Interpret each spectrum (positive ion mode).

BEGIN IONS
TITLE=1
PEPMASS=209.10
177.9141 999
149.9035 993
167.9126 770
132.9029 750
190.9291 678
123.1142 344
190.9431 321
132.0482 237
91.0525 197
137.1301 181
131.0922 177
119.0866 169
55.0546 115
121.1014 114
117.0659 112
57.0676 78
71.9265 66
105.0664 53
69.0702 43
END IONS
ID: Reads as inorganic or metal-containing ion. Estimated probability 0.80. It comes off at 772 s.

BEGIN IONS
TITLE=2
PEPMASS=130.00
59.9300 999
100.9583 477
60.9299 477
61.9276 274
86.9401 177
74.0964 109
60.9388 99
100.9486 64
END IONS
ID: Reads as inorganic or metal-containing ion. Estimated probability 0.80. It comes off at 774 s.

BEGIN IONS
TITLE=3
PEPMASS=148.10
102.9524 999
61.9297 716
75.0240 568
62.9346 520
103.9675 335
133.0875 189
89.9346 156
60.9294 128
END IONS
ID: Reads as inorganic or metal-containing ion. A better scan would help confirm this. Estimated probability 0.78. It comes off at 773 s.

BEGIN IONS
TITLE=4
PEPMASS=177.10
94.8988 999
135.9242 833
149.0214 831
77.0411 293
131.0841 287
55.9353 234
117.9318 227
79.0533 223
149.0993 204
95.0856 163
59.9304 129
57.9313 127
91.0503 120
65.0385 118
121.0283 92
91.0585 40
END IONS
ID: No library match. Formula: undetermined. It comes off at 774 s.

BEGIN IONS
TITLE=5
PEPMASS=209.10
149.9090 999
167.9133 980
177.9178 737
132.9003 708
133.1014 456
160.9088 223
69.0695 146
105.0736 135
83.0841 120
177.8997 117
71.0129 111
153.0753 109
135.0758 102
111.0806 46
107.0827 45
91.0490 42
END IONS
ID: Reads as inorganic or metal-containing ion. Estimated probability 0.80. It comes off at 774 s.

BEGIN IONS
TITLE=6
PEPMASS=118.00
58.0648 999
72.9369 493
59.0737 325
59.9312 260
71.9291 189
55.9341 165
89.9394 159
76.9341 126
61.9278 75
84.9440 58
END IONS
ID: Reads as inorganic or metal-containing ion. Estimated probability 0.80. It comes off at 771 s.

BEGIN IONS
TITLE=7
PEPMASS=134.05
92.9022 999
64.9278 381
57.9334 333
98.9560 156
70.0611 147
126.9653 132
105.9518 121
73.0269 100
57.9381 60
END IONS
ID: Reads as inorganic or metal-containing ion. Estimated probability 0.80. It comes off at 773 s.

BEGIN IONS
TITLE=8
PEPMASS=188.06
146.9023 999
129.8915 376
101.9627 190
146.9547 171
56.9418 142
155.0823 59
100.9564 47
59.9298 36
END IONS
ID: Reads as inorganic or metal-containing ion. A better scan would help confirm this. Estimated probability 0.78. It comes off at 775 s.

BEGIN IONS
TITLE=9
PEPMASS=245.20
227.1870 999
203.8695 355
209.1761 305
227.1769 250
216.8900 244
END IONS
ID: Reads as inorganic or metal-containing ion. A better scan would help confirm this. Estimated probability 0.78. It comes off at 774 s.

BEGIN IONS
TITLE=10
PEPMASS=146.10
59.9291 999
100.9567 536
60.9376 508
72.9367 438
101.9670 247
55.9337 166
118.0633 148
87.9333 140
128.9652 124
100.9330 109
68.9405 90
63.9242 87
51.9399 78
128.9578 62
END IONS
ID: Reads as inorganic or metal-containing ion. Estimated probability 0.80. It comes off at 773 s.

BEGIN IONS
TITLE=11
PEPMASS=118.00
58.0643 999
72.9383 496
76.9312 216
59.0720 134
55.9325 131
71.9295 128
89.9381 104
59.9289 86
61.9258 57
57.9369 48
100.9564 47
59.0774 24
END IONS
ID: Reads as inorganic or metal-containing ion. Estimated probability 0.80. It comes off at 774 s.

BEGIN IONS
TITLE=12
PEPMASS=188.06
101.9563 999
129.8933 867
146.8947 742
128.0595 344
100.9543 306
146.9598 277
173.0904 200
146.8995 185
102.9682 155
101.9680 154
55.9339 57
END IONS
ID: Reads as inorganic or metal-containing ion. Estimated probability 0.80. It comes off at 773 s.

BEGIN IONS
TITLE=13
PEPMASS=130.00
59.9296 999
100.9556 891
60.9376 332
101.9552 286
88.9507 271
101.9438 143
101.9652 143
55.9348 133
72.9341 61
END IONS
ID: Reads as inorganic or metal-containing ion. Estimated probability 0.80. It comes off at 772 s.

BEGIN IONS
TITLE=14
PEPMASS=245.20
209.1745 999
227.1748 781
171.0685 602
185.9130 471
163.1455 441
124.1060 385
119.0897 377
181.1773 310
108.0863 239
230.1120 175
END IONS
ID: Reads as inorganic or metal-containing ion. A better scan would help confirm this. Estimated probability 0.78. It comes off at 772 s.

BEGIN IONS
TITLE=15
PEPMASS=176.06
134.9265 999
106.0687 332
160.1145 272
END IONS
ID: Reads as inorganic or metal-containing ion. A better scan would help confirm this. Estimated probability 0.78. It comes off at 775 s.

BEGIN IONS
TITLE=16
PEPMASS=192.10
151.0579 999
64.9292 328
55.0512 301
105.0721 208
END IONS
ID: Reads as inorganic or metal-containing ion. A better scan would help confirm this. Estimated probability 0.78. It comes off at 773 s.

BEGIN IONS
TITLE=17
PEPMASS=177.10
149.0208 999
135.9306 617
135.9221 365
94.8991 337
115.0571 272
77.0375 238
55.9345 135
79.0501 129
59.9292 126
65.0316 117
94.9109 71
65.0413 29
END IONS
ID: Reads as inorganic or metal-containing ion. A better scan would help confirm this. Estimated probability 0.78. It comes off at 771 s.

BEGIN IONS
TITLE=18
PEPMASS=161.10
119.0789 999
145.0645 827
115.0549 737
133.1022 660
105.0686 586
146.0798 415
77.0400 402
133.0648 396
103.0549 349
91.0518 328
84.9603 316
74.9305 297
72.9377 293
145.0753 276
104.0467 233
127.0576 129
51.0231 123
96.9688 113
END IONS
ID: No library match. Formula: undetermined. It comes off at 771 s.

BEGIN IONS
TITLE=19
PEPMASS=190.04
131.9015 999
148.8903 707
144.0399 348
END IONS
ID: Reads as inorganic or metal-containing ion. A better scan would help confirm this. Estimated probability 0.78. It comes off at 773 s.

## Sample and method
Mass spectrometer: ABI Sciex 5600 TripleTOF
Preparation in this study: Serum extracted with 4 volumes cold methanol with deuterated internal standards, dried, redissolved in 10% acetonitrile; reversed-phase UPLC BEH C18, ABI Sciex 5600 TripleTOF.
Run type: standard
Sample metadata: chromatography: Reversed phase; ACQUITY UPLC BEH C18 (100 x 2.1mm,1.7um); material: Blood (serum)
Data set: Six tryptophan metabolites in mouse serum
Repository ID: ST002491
